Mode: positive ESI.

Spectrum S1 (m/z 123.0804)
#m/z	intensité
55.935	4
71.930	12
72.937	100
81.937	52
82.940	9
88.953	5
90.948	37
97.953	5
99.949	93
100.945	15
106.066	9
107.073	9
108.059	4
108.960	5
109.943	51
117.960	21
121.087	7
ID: Tentative composition C8H11O+. The call may need more than this one scan. Some main peaks are unassigned, so the spectrum may be mixed. Eluted at 13.3 min.

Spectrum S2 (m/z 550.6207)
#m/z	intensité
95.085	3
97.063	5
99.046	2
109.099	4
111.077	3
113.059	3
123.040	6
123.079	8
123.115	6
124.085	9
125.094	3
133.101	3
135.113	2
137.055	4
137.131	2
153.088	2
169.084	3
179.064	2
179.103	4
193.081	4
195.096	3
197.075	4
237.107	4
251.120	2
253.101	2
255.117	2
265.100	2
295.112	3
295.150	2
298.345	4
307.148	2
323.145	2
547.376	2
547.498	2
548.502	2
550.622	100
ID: Fragments with one fitting formula: 99.046 C5H7O2+. Eluted at 11.1 min.

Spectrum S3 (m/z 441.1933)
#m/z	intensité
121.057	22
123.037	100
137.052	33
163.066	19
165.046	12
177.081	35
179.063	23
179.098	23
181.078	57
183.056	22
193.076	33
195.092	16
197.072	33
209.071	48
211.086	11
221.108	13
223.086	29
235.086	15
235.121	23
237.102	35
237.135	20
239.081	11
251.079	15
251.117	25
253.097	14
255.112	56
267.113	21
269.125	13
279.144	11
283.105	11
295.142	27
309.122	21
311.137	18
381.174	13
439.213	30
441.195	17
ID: Losses from the precursor: C2H4O2 to 381.174, C6H10O5 to 279.144. Eluted at 12.9 min.

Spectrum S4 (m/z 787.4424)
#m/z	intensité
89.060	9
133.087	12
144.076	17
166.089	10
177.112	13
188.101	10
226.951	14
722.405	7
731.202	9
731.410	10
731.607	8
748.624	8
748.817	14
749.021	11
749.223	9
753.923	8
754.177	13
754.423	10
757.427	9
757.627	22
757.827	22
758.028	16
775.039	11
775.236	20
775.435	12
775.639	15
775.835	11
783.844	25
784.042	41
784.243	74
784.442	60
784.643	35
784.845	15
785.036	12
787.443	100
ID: Losses from the precursor: CH2O to 757.427. Fragments with one fitting formula: 89.060 C4H9O2+. Eluted at 13.2 min.

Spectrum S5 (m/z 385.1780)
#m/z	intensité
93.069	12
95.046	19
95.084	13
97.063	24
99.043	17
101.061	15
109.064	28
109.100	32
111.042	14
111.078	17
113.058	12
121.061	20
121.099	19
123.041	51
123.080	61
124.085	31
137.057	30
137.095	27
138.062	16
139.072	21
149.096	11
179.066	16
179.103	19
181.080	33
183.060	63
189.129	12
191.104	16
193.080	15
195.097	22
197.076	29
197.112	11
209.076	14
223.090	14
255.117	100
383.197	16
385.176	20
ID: Fragments with one fitting formula: 101.061 C5H9O2+. Eluted at 10.9 min.

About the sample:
Source: Homo sapiens
Acquired on: maXis
Preparation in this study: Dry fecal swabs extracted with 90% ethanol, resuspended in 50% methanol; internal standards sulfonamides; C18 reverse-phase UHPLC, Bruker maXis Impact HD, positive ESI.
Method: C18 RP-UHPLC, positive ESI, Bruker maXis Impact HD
Material: feces (swab extract)
Extract: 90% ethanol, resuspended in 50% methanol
Title: feeding study
Tags: human, fecal, swab wash test
